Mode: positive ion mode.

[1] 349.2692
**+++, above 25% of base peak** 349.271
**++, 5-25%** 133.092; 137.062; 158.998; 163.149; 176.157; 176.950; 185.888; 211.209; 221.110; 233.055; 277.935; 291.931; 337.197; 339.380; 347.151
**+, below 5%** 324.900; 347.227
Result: Tentative composition C20H38NaO3+. This ion alone may not settle the call. Retention 10.3 min.

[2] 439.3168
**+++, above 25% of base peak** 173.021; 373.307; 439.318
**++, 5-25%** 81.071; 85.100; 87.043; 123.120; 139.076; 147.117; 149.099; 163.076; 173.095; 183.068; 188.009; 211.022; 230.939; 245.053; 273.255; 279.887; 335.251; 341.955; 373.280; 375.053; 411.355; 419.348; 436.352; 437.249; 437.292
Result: By mass alone: 147.117 C11H15+, 87.043 C4H7O2+, 81.071 C6H9+. No formula scored well. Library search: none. Retention 12.5 min.

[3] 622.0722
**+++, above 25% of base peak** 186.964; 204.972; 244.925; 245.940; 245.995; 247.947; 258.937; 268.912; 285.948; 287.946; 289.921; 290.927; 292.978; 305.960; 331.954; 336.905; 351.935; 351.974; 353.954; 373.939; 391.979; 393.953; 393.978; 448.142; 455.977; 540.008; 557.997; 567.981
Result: Ranked ion formulas (unconfirmed): C17H26N3O18P2+ (96% of fragment height). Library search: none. Retention 15.0 min.

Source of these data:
Species: Mus musculus
Mass spectrometer: maXis
Material: feces
Study: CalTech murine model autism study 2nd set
